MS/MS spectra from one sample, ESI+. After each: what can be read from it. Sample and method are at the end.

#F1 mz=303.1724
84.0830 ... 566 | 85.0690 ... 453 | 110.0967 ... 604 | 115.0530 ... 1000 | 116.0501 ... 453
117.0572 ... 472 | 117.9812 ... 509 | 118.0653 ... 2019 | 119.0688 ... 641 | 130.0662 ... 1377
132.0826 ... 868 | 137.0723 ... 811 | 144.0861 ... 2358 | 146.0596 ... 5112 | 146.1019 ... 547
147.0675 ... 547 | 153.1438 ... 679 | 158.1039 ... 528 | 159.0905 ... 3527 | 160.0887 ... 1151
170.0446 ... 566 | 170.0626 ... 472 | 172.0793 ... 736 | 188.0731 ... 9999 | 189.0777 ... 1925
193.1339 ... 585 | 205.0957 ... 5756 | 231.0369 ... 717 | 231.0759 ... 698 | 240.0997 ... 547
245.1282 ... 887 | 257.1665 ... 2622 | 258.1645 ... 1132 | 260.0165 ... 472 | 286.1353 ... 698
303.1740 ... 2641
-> Mass differences fit CH2O2 to 257.1665. Likely formula C17H22N2O3 ([M+H]+, ion C17H23N2O3+). Elutes at 192 s.

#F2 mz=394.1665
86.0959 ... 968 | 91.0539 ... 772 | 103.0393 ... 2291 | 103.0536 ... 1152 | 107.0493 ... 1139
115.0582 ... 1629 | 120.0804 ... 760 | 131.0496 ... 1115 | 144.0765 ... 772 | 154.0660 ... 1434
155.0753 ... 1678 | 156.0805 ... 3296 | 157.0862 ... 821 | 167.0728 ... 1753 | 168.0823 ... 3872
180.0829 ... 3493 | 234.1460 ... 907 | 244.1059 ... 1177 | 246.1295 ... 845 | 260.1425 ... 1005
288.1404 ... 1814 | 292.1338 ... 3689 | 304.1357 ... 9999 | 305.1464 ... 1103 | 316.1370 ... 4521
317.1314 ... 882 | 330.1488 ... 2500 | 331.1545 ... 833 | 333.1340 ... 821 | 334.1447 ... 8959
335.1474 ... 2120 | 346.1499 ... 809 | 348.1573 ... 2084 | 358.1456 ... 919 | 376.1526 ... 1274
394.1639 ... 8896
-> Mass differences fit C2H4O2 to 334.1447, CH2O2 + H2O to 330.1488. Ion formula probably C23H24NO5+. Elutes at 191 s.

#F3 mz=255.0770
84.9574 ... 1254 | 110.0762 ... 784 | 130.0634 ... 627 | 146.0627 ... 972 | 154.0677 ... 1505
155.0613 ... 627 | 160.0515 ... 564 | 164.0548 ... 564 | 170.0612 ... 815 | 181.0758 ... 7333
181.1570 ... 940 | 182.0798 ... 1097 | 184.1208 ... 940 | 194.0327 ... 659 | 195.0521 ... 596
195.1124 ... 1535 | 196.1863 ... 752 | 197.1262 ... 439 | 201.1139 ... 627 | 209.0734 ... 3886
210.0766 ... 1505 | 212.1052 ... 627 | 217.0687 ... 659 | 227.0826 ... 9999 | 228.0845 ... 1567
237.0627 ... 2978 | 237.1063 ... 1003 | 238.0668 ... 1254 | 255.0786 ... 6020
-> Mass differences fit CO to 227.0826, C2H2O3 to 181.0758. Composition C14H11N2O3+; not identified further. A better scan would help confirm this. Elutes at 189 s.

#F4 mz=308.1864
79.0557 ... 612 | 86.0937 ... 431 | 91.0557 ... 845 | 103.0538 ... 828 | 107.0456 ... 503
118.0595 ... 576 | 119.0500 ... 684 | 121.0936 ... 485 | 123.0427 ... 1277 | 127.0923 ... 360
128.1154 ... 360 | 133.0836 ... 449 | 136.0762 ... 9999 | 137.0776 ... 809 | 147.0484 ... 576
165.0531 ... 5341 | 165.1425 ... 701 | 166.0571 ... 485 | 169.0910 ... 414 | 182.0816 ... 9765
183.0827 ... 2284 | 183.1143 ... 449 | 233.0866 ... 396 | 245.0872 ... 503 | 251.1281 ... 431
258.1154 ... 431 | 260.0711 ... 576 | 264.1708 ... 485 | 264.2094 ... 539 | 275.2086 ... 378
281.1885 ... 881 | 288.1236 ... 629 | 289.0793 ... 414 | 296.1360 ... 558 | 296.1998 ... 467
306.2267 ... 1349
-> Likely Tyr-C8:0, CCCCCCCC(=O)NC(Cc1ccc(O)cc1)C(=O)O or a close isomer (C17H25NO4, [M+H]+). A better scan would help confirm this. Elutes at 194 s.
Chance of each structure for C17H25NO4 [M+H]+: Tyr-C8:0, CCCCCCCC(=O)NC(Cc1ccc(O)cc1)C(=O)O: 0.38 | CCC(C)CCCC(=O)NC(Cc1ccc(O)cc1)C(=O)O (in silico): 0.03 | other: 0.59

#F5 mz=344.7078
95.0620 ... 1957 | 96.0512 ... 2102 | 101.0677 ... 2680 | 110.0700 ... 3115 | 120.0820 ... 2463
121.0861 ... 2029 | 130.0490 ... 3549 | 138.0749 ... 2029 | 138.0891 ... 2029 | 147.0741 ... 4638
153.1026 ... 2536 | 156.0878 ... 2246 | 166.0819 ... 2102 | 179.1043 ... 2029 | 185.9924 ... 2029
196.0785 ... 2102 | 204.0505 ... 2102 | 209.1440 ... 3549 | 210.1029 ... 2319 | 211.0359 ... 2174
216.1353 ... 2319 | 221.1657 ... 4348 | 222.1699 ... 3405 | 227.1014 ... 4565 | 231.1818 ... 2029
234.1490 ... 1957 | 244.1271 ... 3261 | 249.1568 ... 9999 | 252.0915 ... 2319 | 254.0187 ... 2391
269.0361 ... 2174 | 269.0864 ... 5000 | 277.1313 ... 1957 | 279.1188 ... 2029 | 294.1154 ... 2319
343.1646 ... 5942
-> Small ions: 121.0861 C5H13O3+. No formula scored well. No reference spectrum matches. Elutes at 193 s.

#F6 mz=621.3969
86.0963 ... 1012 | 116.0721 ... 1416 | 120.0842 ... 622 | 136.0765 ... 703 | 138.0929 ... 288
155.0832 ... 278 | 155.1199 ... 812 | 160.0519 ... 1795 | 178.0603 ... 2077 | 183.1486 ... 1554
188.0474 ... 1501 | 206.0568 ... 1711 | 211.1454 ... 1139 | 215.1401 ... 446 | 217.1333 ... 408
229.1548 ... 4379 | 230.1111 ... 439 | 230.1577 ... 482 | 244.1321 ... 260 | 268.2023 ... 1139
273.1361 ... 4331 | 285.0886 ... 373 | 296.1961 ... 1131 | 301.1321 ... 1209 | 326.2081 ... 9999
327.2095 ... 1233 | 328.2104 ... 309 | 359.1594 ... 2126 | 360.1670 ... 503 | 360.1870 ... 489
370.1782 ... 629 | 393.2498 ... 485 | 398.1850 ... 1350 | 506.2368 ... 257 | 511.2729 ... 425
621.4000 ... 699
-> Small ions: 116.0721 C5H10NO2+, 86.0963 C5H12N+. No formula scored well. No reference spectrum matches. Elutes at 190 s.

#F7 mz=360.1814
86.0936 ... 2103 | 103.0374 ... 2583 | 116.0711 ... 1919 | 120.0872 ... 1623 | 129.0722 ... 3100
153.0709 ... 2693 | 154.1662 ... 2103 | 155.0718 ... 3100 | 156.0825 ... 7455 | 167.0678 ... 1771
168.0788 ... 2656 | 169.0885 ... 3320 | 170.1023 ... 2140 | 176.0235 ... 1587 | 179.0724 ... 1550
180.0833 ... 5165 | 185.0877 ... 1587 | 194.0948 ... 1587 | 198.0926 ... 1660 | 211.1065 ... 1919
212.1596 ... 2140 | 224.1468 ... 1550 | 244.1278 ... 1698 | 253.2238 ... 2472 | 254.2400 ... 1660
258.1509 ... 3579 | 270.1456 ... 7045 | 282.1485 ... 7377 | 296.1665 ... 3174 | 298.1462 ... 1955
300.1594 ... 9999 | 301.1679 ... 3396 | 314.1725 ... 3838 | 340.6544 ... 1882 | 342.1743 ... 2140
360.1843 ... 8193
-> Mass differences fit C2H4O2 to 300.1594, CH2O2 + H2O to 296.1665. Ion formula probably C20H26NO5+. Elutes at 194 s.

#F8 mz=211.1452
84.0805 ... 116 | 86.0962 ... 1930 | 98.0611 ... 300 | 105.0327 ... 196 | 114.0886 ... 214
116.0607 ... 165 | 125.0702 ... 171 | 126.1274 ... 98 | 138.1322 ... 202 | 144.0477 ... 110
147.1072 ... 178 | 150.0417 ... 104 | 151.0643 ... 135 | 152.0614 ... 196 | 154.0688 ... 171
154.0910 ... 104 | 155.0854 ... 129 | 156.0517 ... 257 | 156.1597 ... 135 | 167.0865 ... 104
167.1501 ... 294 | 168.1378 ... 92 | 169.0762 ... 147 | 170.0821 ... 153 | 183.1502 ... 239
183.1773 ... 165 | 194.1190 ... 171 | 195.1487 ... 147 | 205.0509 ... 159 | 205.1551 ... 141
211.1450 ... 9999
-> Mass differences fit CO to 183.1502. Likely formula C11H18N2O2 ([M+H]+, ion C11H19N2O2+). Likely class: Carboxylic acids and derivatives. Elutes at 198 s.
Chance of each structure for C11H18N2O2 [M+H]+: CCCCC1NC(=O)C2CCCN2C1=O: 0.07 | Cyclo(proline-leucine), CC(C)CC1NC(=O)C2CCCN2C1=O: 0.06 | other: 0.87

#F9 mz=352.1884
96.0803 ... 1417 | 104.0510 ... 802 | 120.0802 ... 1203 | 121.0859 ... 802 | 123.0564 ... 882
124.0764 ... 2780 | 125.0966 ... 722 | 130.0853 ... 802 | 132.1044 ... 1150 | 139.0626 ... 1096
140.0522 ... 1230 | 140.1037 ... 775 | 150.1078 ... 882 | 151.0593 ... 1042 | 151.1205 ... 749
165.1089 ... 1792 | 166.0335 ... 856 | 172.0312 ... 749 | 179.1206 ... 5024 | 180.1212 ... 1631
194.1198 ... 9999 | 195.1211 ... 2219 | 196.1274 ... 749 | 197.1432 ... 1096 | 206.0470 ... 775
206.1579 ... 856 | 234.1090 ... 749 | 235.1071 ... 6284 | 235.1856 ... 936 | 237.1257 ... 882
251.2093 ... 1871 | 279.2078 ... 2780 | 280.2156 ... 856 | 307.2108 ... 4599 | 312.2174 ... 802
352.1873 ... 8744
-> Small ions: 121.0859 C5H13O3+, 104.0510 C7H6N+. No formula scored well. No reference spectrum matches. Elutes at 192 s.

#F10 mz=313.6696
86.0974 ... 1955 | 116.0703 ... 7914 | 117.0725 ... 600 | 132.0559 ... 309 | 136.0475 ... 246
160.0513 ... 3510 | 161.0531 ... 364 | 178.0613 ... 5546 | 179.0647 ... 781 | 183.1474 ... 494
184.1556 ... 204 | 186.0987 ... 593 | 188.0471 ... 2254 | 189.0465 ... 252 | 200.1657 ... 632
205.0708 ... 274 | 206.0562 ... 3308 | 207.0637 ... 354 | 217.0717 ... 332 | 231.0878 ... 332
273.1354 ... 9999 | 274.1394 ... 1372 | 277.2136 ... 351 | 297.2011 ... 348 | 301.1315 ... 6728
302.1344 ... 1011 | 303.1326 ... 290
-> Small ions: 86.0974 C5H12N+. Commonly read as 86.0974 (leucine or isoleucine immonium), though other structures fit. No formula scored well. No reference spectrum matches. Elutes at 189 s.

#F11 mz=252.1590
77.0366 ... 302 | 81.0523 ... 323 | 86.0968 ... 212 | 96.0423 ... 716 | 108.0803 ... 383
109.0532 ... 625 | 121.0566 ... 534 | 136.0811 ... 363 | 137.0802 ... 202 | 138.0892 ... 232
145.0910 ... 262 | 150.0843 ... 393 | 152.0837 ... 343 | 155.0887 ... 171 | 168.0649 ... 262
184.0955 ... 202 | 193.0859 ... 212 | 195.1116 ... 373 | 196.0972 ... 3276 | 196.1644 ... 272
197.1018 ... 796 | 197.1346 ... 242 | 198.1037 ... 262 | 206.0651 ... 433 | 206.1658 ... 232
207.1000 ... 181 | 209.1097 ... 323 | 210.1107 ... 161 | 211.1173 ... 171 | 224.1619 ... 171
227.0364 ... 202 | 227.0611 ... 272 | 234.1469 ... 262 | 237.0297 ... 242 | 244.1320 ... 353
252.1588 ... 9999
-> Mass differences fit C4H8 to 196.0972. Composition C12H23NNaO3+; not identified further. Another ion of the same compound would help confirm this. Elutes at 191 s.

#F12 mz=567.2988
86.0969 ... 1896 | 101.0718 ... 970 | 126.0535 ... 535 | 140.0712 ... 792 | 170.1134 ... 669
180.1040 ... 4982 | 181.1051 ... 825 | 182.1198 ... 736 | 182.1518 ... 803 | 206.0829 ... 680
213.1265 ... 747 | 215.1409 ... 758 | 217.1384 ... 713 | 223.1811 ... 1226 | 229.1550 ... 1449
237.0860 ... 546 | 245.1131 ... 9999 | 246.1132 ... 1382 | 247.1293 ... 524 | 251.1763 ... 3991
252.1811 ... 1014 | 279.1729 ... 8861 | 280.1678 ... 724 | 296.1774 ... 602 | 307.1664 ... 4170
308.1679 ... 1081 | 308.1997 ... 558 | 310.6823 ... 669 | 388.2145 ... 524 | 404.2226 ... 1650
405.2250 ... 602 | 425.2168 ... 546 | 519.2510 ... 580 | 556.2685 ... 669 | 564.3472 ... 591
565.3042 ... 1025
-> Small ions: 101.0718 C4H9N2O+, 86.0969 C5H12N+. Commonly read as 86.0969 (leucine or isoleucine immonium), though other structures fit. No formula scored well. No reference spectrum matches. Elutes at 193 s.

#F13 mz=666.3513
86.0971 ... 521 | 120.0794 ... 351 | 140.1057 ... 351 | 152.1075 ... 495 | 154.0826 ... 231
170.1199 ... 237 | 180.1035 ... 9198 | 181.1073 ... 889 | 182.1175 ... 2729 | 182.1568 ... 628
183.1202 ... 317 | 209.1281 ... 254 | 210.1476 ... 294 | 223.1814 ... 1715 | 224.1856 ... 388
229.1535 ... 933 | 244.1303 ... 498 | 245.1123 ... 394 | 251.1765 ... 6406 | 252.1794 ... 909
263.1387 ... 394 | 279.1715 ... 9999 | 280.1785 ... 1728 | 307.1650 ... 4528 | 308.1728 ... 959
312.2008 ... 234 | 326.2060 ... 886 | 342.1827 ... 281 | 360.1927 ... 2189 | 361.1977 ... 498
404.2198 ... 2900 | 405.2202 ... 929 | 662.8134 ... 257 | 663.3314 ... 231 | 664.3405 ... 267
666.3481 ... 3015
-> Ion formula probably C35H48N5O8+. Elutes at 192 s.

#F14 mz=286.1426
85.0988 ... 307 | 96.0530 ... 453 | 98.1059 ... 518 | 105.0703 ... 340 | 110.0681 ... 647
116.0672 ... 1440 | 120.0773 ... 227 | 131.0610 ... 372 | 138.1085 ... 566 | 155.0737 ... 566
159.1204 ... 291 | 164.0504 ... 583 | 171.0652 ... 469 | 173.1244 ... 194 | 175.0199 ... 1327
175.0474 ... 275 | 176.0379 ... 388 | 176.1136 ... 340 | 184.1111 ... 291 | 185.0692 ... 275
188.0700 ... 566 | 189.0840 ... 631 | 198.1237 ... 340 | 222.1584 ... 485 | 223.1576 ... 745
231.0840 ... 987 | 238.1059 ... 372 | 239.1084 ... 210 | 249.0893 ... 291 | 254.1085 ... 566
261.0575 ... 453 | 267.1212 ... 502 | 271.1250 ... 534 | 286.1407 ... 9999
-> Composition C15H21NNaO3+; not identified further. Another ion of the same compound would help confirm this. Elutes at 195 s.

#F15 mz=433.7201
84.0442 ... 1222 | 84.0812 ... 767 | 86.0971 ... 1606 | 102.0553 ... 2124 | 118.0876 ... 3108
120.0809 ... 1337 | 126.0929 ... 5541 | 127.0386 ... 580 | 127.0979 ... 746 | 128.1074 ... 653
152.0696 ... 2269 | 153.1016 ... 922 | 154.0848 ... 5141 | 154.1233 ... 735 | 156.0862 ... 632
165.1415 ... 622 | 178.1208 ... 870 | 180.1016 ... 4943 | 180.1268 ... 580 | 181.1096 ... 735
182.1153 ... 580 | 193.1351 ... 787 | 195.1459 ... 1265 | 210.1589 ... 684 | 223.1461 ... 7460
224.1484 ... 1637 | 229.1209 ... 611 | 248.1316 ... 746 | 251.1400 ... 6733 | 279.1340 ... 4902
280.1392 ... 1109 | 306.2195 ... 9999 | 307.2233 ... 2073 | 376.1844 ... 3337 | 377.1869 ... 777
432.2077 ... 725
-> Small ions: 126.0929 C7H12NO+, 118.0876 C5H12NO2+, 102.0553 C4H8NO2+, 86.0971 C5H12N+, 84.0812 C5H10N+, 84.0442 C4H6NO+. Commonly read as 86.0971 (leucine or isoleucine immonium), though other structures fit. No formula scored well. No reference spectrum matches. Elutes at 187 s.

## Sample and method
Source given for the study: Homo sapiens
MS platform: maXis
Extract: SPE, 100% methanol elution
Material: culture supernatant
Method: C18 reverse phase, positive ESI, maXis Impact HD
Medium: tryptic soy broth
Setting: anaerobic
Strain: Parabacteroides johnsonii CL02T12C29
Dataset: HMP cultures full set
Keywords: bacteria, cultures, gut
Repository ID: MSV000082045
